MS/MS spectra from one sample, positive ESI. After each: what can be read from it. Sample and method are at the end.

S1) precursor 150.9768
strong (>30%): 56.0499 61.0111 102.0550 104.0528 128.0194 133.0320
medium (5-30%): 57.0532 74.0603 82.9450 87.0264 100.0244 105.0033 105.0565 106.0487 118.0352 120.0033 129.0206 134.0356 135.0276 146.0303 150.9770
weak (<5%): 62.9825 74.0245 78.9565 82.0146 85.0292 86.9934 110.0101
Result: Unknown. RT = 0.3 min

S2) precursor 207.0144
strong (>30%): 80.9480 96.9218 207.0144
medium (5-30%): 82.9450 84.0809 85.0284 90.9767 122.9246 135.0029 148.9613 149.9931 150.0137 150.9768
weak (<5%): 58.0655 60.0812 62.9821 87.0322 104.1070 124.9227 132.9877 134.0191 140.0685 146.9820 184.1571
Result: Unassigned. RT = 0.3 min

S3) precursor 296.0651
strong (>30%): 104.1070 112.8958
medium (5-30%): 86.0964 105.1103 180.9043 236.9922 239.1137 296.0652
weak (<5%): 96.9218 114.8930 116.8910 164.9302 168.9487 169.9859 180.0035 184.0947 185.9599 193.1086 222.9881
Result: Neutral losses: C3H9N to 236.9922. Low-mass fragments fit 104.1070 C5H14NO+, 86.0964 C5H12N+. RT = 0.3 min

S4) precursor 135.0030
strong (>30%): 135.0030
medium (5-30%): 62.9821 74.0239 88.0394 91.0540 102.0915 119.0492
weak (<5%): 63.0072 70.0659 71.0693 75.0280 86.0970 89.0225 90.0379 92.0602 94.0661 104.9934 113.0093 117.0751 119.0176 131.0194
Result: Not annotated. RT = 0.4 min

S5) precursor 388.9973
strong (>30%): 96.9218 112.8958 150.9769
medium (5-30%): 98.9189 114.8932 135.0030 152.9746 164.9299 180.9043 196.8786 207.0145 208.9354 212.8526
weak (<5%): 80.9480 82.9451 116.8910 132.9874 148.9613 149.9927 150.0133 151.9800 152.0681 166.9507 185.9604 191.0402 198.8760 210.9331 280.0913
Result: Reads as inorganic or metal-containing ion. (p = 0.80). RT = 0.4 min

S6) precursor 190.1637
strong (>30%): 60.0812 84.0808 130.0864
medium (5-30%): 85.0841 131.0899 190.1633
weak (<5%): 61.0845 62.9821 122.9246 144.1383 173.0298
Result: Ion formula C9H21N2O2+; adduct and structure open. Class: Carboxylic acids and derivatives. What was isolated is the M+1 isotope of that ion. (p = 0.93). RT = 0.4 min

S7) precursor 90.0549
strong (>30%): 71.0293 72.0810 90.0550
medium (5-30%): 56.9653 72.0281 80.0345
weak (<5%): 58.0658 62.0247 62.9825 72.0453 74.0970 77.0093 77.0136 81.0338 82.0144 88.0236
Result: Ion formula C3H8NO2+; adduct and structure open. Much of the strong signal is not assigned to this ion. RT = 0.4 min

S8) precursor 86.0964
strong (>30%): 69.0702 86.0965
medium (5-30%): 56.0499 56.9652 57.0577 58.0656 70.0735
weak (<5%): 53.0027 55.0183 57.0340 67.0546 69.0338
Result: Ion C5H12N+, likely [M+H]+ of C5H11N; structure open. (p = 0.81). RT = 0.4 min.
Peaks: m/z 56.0499 C3H6N+ (loss of C2H6) | m/z 58.0656 C3H8N+ (loss of C2H4) | m/z 69.0702 C5H9+ (loss of NH3) | m/z 86.0965 precursor

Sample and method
Source: Mus musculus
Acquired on: Q-Exactive
Preparation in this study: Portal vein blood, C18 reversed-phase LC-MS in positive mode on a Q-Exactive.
Study design: Blood from the portal vein of male LDLR knockout mice on a high-fat diet was profiled by untargeted LC-MS. Mice were exposed to either air or intermittent hypoxia (IHH) for 4, 6 or 8 weeks.
Run details: medium: high-fat diet; method: C18 reversed-phase, positive mode, Q-Exactive; material: portal vein blood; genotype: LDLR knockout
Title: Mouse Blood Metabolites
MassIVE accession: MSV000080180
